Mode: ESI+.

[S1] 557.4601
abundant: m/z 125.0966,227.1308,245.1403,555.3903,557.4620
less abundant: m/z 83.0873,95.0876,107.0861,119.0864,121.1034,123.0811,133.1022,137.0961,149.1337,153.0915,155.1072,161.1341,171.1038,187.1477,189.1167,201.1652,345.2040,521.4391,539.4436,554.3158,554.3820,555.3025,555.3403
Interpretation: Tentative composition C36H61O4+. Another ion of the same compound would help confirm this. Estimated probability 0.83. Eluted at 7.2 min.
Assigned peaks: 557.4620: C36H61O4+ (precursor); 539.4436: C36H59O3+ loss of H2O; 521.4391: C36H57O2+ loss of 2 H2O; 345.2040: C21H29O4+; 227.1308: C12H19O4+; 201.1652: C15H21+; 187.1477: C14H19+; 171.1038: C9H15O3+; 161.1341: C12H17+; 155.1072: C9H15O2+; 153.0915: C9H13O2+; 149.1337: C11H17+; 137.0961: C9H13O+; 133.1022: C10H13+; 125.0966: C8H13O+; 123.0811: C8H11O+; 121.1034: C9H13+; 119.0864: C9H11+; 107.0861: C8H11+; 95.0876: C7H11+; 83.0873: C6H11+

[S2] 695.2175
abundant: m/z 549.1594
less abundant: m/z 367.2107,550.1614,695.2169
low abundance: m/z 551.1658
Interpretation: Tentative composition C30H40NaO17+. Estimated probability 0.51. Eluted at 4.1 min.
Assigned peaks: 695.2169: C30H40NaO17+ (precursor); 549.1594: C24H30NaO13+ loss of C6H10O4

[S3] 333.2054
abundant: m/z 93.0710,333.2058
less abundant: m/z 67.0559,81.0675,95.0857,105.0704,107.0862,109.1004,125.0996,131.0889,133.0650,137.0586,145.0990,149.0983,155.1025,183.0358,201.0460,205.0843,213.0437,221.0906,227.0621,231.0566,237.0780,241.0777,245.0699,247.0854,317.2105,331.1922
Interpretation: Tentative composition C20H29O4+. Eluted at 6.0 min.

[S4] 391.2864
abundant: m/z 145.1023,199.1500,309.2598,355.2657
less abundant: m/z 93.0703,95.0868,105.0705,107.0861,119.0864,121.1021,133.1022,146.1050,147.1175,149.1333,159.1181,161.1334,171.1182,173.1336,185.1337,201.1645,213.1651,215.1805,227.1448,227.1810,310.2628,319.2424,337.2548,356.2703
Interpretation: Tentatively 12-Ketolithocholic acid, CC(CCC(=O)O)C1CCC2C3CCC4CC(O)CCC4(C)C3CC(=O)C12C (C24H38O4, [M+H]+). Class: Steroids and steroid derivatives. Estimated probability 0.56. Eluted at 6.2 min.
Structure candidates for C24H38O4 [M+H]+, most likely first: 12-Ketolithocholic acid, CC(CCC(=O)O)C1CCC2C3CCC4CC(O)CCC4(C)C3CC(=O)C12C: 0.56; CC(CC(O)C(=O)O)C1CCC2C3CCC4CCCCC4(C)C3CC(=O)C12C: 0.05; 7beta-Hydroxy-12-oxo-5beta-cholan-24-oic Acid, CC(CCC(=O)O)C1CCC2C3C(O)CC4CCCCC4(C)C3CC(=O)C12C: 0.04; none of these: 0.35
Assigned peaks: 355.2657: C24H35O2+ loss of 2 H2O; 337.2548: C24H33O+ loss of 3 H2O; 319.2424: C24H31+ loss of H8O4; 309.2598: C23H33+ loss of CH6O4; 227.1810: C17H23+ loss of C7H16O4; 215.1805: C16H23+ loss of C8H16O4; 213.1651: C16H21+ loss of C8H18O4; 201.1645: C15H21+ loss of C9H18O4; 199.1500: C15H19+ loss of C9H20O4; 185.1337: C14H17+; 173.1336: C13H17+; 171.1182: C13H15+; 161.1334: C12H17+; 159.1181: C12H15+; 149.1333: C11H17+; 147.1175: C11H15+; 145.1023: C11H13+; 133.1022: C10H13+; 121.1021: C9H13+; 119.0864: C9H11+; 107.0861: C8H11+; 105.0705: C8H9+; 95.0868: C7H11+; 93.0703: C7H9+

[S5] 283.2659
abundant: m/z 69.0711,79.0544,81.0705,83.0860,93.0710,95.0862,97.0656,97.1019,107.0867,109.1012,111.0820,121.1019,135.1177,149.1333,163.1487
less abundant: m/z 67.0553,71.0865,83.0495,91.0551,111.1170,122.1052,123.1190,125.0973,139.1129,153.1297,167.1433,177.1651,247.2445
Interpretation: Likely formula C18H34O2 ([M+H]+, ion C18H35O2+). This scan alone may not settle the call. Estimated probability 0.71. Eluted at 7.7 min.
Assigned peaks: 247.2445: C18H31+ loss of 2 H2O; 167.1433: C11H19O+ loss of C7H16O; 153.1297: C10H17O+ loss of C8H18O; 149.1333: C11H17+ loss of C7H18O2; 139.1129: C9H15O+ loss of C9H20O; 135.1177: C10H15+ loss of C8H20O2; 125.0973: C8H13O+ loss of C10H22O; 123.1190: C9H15+ loss of C9H20O2; 121.1019: C9H13+ loss of C9H22O2; 111.1170: C8H15+ loss of C10H20O2; 111.0820: C7H11O+ loss of C11H24O; 109.1012: C8H13+ loss of C10H22O2; 107.0867: C8H11+ loss of C10H24O2; 97.1019: C7H13+ loss of C11H22O2; 97.0656: C6H9O+ loss of C12H26O; 95.0862: C7H11+ loss of C11H24O2; 93.0710: C7H9+ loss of C11H26O2; 91.0551: C7H7+ loss of C11H28O2; 83.0860: C6H11+; 83.0495: C5H7O+; 81.0705: C6H9+; 79.0544: C6H7+; 71.0865: C5H11+; 69.0711: C5H9+; 67.0553: C5H7+

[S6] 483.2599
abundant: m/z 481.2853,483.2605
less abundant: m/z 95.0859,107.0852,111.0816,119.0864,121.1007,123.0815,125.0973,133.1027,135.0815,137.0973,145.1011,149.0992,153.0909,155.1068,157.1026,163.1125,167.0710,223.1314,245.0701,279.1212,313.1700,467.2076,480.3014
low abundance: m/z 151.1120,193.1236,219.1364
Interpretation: Likely formula C23H40O9 ([M+Na]+, ion C23H40NaO9+). Class: Glycerolipids. This scan alone may not settle the call. Estimated probability 0.91. Eluted at 6.4 min.
Assigned peaks: 483.2605: C23H40NaO9+ (precursor); 279.1212: C13H20NaO5+; 193.1236: C12H17O2+; 167.0710: C9H11O3+; 163.1125: C11H15O+; 157.1026: C12H13+; 155.1068: C9H15O2+; 151.1120: C10H15O+; 137.0973: C9H13O+; 135.0815: C9H11O+; 133.1027: C10H13+; 125.0973: C8H13O+; 123.0815: C8H11O+; 119.0864: C9H11+; 111.0816: C7H11O+; 95.0859: C7H11+

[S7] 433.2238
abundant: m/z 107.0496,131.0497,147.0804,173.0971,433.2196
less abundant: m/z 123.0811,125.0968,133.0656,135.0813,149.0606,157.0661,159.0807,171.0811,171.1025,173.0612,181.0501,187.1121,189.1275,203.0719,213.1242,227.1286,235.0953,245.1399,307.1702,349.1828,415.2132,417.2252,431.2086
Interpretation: Likely formula C24H32O7 ([M+H]+, ion C24H33O7+). This scan alone may not settle the call. Estimated probability 0.78. Eluted at 4.7 min.
Assigned peaks: 433.2196: C24H33O7+ (precursor); 415.2132: C24H31O6+ loss of H2O; 349.1828: C23H25O3+ loss of CH8O4; 307.1702: C21H23O2+ loss of C3H10O5; 245.1399: C12H21O5+ loss of C12H12O2; 235.0953: C13H15O4+ loss of C11H18O3; 227.1286: C12H19O4+; 203.0719: C12H11O3+; 189.1275: C13H17O+; 187.1121: C13H15O+; 181.0501: C9H9O4+; 173.0971: C12H13O+; 173.0612: C11H9O2+; 171.1025: C9H15O3+; 171.0811: C12H11O+; 159.0807: C11H11O+; 157.0661: C11H9O+; 149.0606: C9H9O2+; 147.0804: C10H11O+; 135.0813: C9H11O+; 133.0656: C9H9O+; 131.0497: C9H7O+; 125.0968: C8H13O+; 123.0811: C8H11O+; 107.0496: C7H7O+

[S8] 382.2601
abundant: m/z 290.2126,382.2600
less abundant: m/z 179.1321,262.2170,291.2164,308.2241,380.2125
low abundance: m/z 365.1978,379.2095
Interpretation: Likely formula C21H35NO5 ([M+H]+, ion C21H36NO5+). Estimated probability 0.85. Eluted at 4.6 min.
Assigned peaks: 382.2600: C21H36NO5+ (precursor); 308.2241: C18H30NO3+ loss of C3H6O2; 290.2126: C18H28NO2+ loss of C3H8O3; 262.2170: C17H28NO+ loss of C4H8O4

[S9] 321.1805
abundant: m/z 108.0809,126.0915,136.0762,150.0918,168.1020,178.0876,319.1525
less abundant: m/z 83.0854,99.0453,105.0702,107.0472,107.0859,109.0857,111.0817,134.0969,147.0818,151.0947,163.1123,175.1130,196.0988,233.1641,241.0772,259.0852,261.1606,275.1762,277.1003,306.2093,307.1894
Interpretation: Likely formula C17H24N2O4 ([M+H]+, ion C17H25N2O4+). Estimated probability 0.85. Eluted at 4.6 min.
Assigned peaks: 275.1762: C16H23N2O2+ loss of CH2O2; 261.1606: C15H21N2O2+ loss of C2H4O2; 233.1641: C14H21N2O+ loss of C3H4O3; 196.0988: C10H14NO3+ loss of C7H11NO; 178.0876: C10H12NO2+ loss of C7H13NO2; 175.1130: C12H15O+ loss of C5H10N2O3; 168.1020: C9H14NO2+ loss of C8H11NO2; 163.1123: C11H15O+ loss of C6H10N2O3; 150.0918: C9H12NO+ loss of C8H13NO3; 147.0818: C10H11O+ loss of C7H14N2O3; 136.0762: C8H10NO+ loss of C9H15NO3; 134.0969: C9H12N+ loss of C8H13NO4; 126.0915: C7H12NO+ loss of C10H13NO3; 111.0817: C7H11O+; 108.0809: C7H10N+; 107.0859: C8H11+; 107.0472: C2H7N2O3+; 105.0702: C8H9+; 99.0453: C5H7O2+; 83.0854: C6H11+

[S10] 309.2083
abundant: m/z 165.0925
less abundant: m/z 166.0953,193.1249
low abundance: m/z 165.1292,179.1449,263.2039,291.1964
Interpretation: Tentative composition C18H29O4+. This scan alone may not settle the call. Estimated probability 0.58. Eluted at 7.0 min.
Assigned peaks: 291.1964: C18H27O3+ loss of H2O; 263.2039: C17H27O2+ loss of CH2O2; 193.1249: C12H17O2+ loss of C6H12O2; 179.1449: C12H19O+ loss of C6H10O3; 165.1292: C11H17O+ loss of C7H12O3; 165.0925: C10H13O2+ loss of C8H16O2

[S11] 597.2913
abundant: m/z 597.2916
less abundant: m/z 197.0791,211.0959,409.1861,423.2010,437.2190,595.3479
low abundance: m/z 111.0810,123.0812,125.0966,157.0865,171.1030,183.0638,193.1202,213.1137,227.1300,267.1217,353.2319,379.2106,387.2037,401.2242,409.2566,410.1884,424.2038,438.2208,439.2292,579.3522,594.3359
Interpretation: Tentative composition C28H46NaO12+. Eluted at 6.0 min.
Assigned peaks: 597.2916: C28H46NaO12+ (precursor); 227.1300: C12H19O4+; 213.1137: C11H17O4+; 197.0791: C8H14NaO4+; 193.1202: C10H18NaO2+; 171.1030: C9H15O3+; 157.0865: C8H13O3+; 125.0966: C8H13O+; 123.0812: C8H11O+; 111.0810: C7H11O+

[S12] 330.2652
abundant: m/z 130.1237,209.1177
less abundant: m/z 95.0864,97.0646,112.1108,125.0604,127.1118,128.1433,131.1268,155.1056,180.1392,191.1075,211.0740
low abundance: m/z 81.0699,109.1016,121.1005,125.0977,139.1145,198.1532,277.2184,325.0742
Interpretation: Tentative composition C18H36NO4+. Estimated probability 0.69. Eluted at 4.9 min.
Assigned peaks: 277.2184: C18H29O2+ loss of 2 H2O + NH3; 180.1392: C11H18NO+ loss of C7H18O3; 155.1056: C9H15O2+ loss of C9H21NO2; 130.1237: C7H16NO+; 128.1433: C8H18N+; 127.1118: C8H15O+; 125.0977: C8H13O+; 125.0604: C7H9O2+; 121.1005: C9H13+; 112.1108: C7H14N+; 109.1016: C8H13+; 97.0646: C6H9O+; 95.0864: C7H11+; 81.0699: C6H9+

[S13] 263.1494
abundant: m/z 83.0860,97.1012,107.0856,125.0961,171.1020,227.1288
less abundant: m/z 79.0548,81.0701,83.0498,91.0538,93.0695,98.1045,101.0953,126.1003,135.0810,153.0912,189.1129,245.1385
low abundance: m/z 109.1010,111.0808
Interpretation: Likely the lipid MG 9:1;O2 (C12H22O6, [M+H]+). Estimated probability 0.76. Eluted at 4.0 min.
Assigned peaks: 245.1385: C12H21O5+ loss of H2O; 227.1288: C12H19O4+ loss of 2 H2O; 189.1129: C9H17O4+ loss of C3H6O2; 171.1020: C9H15O3+ loss of C3H8O3; 153.0912: C9H13O2+ loss of C3H10O4; 135.0810: C9H11O+ loss of C3H12O5; 125.0961: C8H13O+ loss of C4H10O5; 111.0808: C7H11O+ loss of C5H12O5; 109.1010: C8H13+ loss of C4H10O6; 107.0856: C8H11+ loss of C4H12O6; 101.0953: C6H13O+ loss of C6H10O5; 97.1012: C7H13+ loss of C5H10O6; 93.0695: C7H9+ loss of C5H14O6; 91.0538: C7H7+ loss of C5H16O6; 83.0860: C6H11+ loss of C6H12O6; 83.0498: C5H7O+ loss of C7H16O5; 81.0701: C6H9+ loss of C6H14O6; 79.0548: C6H7+ loss of C6H16O6

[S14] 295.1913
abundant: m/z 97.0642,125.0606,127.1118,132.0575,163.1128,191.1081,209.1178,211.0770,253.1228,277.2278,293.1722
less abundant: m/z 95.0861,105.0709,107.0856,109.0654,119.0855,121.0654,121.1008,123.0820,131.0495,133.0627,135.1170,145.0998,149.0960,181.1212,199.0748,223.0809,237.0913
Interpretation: Tentative composition C17H27O4+. Estimated probability 0.63. Eluted at 4.9 min.
Assigned peaks: 209.1178: C12H17O3+ loss of C5H10O; 191.1081: C12H15O2+ loss of C5H12O2; 181.1212: C11H17O2+ loss of C6H10O2; 163.1128: C11H15O+ loss of C6H12O3; 149.0960: C10H13O+ loss of C7H14O3; 145.0998: C11H13+ loss of C6H14O4; 135.1170: C10H15+ loss of C7H12O4; 131.0495: C9H7O+ loss of C8H20O3; 127.1118: C8H15O+ loss of C9H12O3; 125.0606: C7H9O2+ loss of C10H18O2; 123.0820: C8H11O+ loss of C9H16O3; 121.1008: C9H13+ loss of C8H14O4; 121.0654: C8H9O+ loss of C9H18O3; 119.0855: C9H11+ loss of C8H16O4; 109.0654: C7H9O+ loss of C10H18O3; 107.0856: C8H11+ loss of C9H16O4; 105.0709: C8H9+ loss of C9H18O4; 97.0642: C6H9O+ loss of C11H18O3; 95.0861: C7H11+

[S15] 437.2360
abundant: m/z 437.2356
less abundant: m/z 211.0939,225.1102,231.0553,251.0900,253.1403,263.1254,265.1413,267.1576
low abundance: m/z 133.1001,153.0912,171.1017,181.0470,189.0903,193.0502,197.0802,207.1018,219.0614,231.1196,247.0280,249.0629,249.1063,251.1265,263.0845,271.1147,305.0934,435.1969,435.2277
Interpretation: Tentatively Nonaethylene glycol, OCCOCCOCCOCCOCCOCCOCCOCCOCCO (C18H38O10, [M+Na]+). Another ion of the same compound would help confirm this. Estimated probability 0.62. Eluted at 3.6 min.
Assigned peaks: 437.2356: C18H38NaO10+ (precursor); 267.1576: C15H23O4+ loss of C3H15NaO6; 265.1413: C15H21O4+ loss of C3H17NaO6; 193.0502: C10H9O4+; 153.0912: C9H13O2+

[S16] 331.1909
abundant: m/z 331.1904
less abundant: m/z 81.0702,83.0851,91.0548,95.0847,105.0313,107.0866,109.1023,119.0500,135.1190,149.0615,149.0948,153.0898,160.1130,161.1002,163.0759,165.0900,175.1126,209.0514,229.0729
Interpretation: Likely formula C18H28O4 ([M+Na]+, ion C18H28NaO4+). Another ion of the same compound would help confirm this. Estimated probability 0.83. Eluted at 7.0 min.
Assigned peaks: 331.1904: C18H28NaO4+ (precursor); 175.1126: C12H15O+ loss of C6H13NaO3; 163.0759: C10H11O2+ loss of C8H17NaO2; 149.0615: C9H9O2+ loss of C9H19NaO2; 135.1190: C10H15+ loss of C8H13NaO4; 119.0500: C8H7O+; 109.1023: C8H13+; 107.0866: C8H11+; 105.0313: C5H6NaO+; 91.0548: C7H7+; 83.0851: C6H11+; 81.0702: C6H9+

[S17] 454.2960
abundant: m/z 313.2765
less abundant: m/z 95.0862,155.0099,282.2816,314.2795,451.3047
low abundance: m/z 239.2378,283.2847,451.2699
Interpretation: Likely the lipid LPE 16:0 (C21H44NO7P, [M+H]+). Estimated probability 0.82. Eluted at 7.0 min.
Assigned peaks: 313.2765: C19H37O3+ loss of C2H8NO4P; 282.2816: C18H36NO+ loss of C3H9O6P; 239.2378: C16H31O+; 155.0099: C3H8O5P+; 95.0862: C7H11+

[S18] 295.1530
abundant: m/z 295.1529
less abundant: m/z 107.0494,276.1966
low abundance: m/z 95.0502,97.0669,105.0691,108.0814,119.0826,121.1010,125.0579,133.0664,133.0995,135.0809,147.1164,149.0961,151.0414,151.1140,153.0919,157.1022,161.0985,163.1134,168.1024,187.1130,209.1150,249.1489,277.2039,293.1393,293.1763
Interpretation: Tentative composition C16H23O5+. Estimated probability 0.64. Eluted at 4.5 min.
Assigned peaks: 295.1529: C16H23O5+ (precursor); 249.1489: C15H21O3+ loss of CH2O2; 187.1130: C13H15O+ loss of C3H8O4; 163.1134: C11H15O+ loss of C5H8O4; 161.0985: C11H13O+ loss of C5H10O4; 157.1022: C12H13+ loss of C4H10O5; 153.0919: C9H13O2+ loss of C7H10O3; 151.1140: C10H15O+ loss of C6H8O4; 151.0414: C8H7O3+ loss of C8H16O2; 149.0961: C10H13O+ loss of C6H10O4; 147.1164: C11H15+ loss of C5H8O5; 135.0809: C9H11O+ loss of C7H12O4; 133.0664: C9H9O+ loss of C7H14O4; 121.1010: C9H13+ loss of C7H10O5; 107.0494: C7H7O+ loss of C9H16O4; 105.0691: C8H9+ loss of C8H14O5; 97.0669: C6H9O+ loss of C10H14O4; 95.0502: C6H7O+

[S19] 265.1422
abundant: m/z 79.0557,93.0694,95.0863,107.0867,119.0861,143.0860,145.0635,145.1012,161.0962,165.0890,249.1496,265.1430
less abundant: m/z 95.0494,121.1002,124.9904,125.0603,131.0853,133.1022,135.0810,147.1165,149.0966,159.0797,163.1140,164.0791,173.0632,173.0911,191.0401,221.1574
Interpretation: Ion formula C15H21O4+; adduct and structure open. Estimated probability 1.00. Eluted at 4.9 min.
Structure candidates for C15H22O5 [M+H-H2O]+, most likely first: artemisinin, CC1CCC2C(C)C(=O)OC3OC4(C)CCC1C32OO4: 0.16; CC(C)C1CCC2(C)CC3OOC12C(OO)C=C3C=O: 0.04; none of these: 0.80
Assigned peaks: 265.1430: C15H21O4+ (precursor); 163.1140: C11H15O+ loss of C4H6O3; 161.0962: C11H13O+ loss of C4H8O3; 159.0797: C11H11O+ loss of C4H10O3; 149.0966: C10H13O+ loss of C5H8O3; 147.1165: C11H15+ loss of C4H6O4; 145.1012: C11H13+ loss of C4H8O4; 145.0635: C10H9O+ loss of C5H12O3; 143.0860: C11H11+ loss of C4H10O4; 135.0810: C9H11O+ loss of C6H10O3; 133.1022: C10H13+ loss of C5H8O4; 131.0853: C10H11+ loss of C5H10O4; 125.0603: C7H9O2+ loss of C8H12O2; 121.1002: C9H13+ loss of C6H8O4; 119.0861: C9H11+ loss of C6H10O4; 107.0867: C8H11+ loss of C7H10O4; 95.0863: C7H11+ loss of C8H10O4; 95.0494: C6H7O+ loss of C9H14O3; 93.0694: C7H9+ loss of C8H12O4; 79.0557: C6H7+ loss of C9H14O4

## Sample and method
Source: Homo sapiens
MS platform: maXis
Preparation in this study: C18 reversed-phase UPLC coupled to a Bruker Daltonics maXis Impact QTOF mass spectrometer for untargeted metabolomics.
This injection: method: C18 RP-UPLC, Bruker maXis Impact
Title: ONR Fecal match - ONR Plasma match
